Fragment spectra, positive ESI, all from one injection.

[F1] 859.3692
[199.0224,10%] <C8H7O6+>, [200.0758,5%], [235.1699,4%], [241.0698,7%] <C11H13O6+>, [399.3146,6%], [440.3211,8%], [507.3094,62%], [508.3061,24%], [509.3240,7%], [525.3234,7%] <C25H49O11+>, [621.7564,5%], [683.3446,100%], [684.3428,54%] <C36H53NaO11+•>, [685.3539,15%]
Likely formula C42H60O17 ([M+Na]+, ion C42H60NaO17+). Retention time: 297 s.

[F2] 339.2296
[105.0680,16%], [119.0555,8%], [119.0830,11%], [121.0991,41%], [133.0615,9%] <C7H10NaO+>, [133.0979,25%], [142.0779,7%], [147.1140,43%], [148.1057,7%], [161.1321,8%] <C12H17+ (C9H15NaO2 lost)>, [175.1086,26%] <C10H16NaO+ (C11H16O lost)>, [176.1130,12%], [283.1690,100%], [284.1694,13%]
Ion formula probably C21H32NaO2+. This ion alone may not settle the call. Retention time: 301 s.

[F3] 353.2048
[126.0908,3%], [136.0738,34%], [164.0697,100%] <C9H10NO2+ (C9H19NO3 lost)>, [165.0728,14%], [182.0802,12%] <C9H12NO3+ (C9H17NO2 lost)>
Ion formula probably C18H29N2O5+. Retention time: 230 s.

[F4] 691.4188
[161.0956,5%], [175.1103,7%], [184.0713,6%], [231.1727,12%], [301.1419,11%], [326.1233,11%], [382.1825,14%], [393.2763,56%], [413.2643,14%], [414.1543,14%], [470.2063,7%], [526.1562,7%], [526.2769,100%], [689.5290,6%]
Ion formula probably C40H60NaO8+. This scan alone may not settle the call. Much of the strong signal is not assigned to this ion. Retention time: 501 s.

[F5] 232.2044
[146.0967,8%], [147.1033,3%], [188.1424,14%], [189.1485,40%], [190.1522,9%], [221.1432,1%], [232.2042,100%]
Ion formula probably C16H26N+. The call may need more than this one scan. Retention time: 239 s.

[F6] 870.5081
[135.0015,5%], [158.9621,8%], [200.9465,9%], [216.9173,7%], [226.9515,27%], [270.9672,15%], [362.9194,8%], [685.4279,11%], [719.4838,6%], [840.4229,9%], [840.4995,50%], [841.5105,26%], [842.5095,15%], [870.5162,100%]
Losses from the precursor: CO to 842.5095, CH2O to 840.4995. Retention time: 596 s.

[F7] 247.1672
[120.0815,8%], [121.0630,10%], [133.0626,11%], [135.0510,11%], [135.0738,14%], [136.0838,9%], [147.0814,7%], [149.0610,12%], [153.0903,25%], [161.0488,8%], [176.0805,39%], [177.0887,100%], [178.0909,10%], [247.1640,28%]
Not annotated. Retention time: 351 s.

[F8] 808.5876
[146.9806,32%], [184.0727,100%] <C5H15NO4P+>, [185.0736,4%], [603.5396,7%], [625.5157,14%], [626.5264,5%], [749.4839,6%], [749.5188,6%], [750.5219,6%], [808.5840,11%] <C46H83NO8P+ (precursor)>
Likely the lipid PC 38:5 (C46H82NO8P, [M+H]+). This scan alone may not settle the call. Retention time: 489 s.

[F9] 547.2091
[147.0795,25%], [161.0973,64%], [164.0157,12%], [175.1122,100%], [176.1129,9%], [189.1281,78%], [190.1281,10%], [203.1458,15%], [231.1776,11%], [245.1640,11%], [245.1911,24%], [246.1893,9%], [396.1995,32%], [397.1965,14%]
Not annotated. Retention time: 465 s.

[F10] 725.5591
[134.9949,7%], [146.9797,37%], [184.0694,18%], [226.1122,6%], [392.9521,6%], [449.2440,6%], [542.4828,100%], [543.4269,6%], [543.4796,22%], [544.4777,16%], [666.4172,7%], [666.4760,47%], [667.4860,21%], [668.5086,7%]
Likely the lipid SM 36:4;O2 (C41H77N2O6P, [M+H]+). Retention time: 396 s.

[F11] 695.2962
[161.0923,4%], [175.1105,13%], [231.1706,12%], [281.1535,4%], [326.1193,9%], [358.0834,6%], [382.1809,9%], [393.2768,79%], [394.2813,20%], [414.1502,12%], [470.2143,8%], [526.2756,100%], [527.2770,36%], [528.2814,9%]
Ranked ion formulas (unconfirmed): C28H47N4O16+ 0.14. Retention time: 502 s.

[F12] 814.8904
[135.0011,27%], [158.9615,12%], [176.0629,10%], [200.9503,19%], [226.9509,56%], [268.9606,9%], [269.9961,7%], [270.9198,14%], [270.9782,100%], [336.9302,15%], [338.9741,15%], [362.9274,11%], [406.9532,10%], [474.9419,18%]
Reads as salt cluster ion (C12H21N2O22PNa7K2+). Retention time: 665 s.

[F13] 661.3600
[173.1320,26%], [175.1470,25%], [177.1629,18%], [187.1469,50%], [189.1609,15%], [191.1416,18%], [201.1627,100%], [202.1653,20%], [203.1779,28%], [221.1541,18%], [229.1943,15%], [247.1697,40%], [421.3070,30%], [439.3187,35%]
Low-mass fragments fit 173.1320 C13H17+. Retention time: 278 s.

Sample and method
Source given for the study: animalia
MS platform: maXis
Preparation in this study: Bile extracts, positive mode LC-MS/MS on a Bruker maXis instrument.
Material: bile
Method: positive mode LC-MS/MS, maXis
Data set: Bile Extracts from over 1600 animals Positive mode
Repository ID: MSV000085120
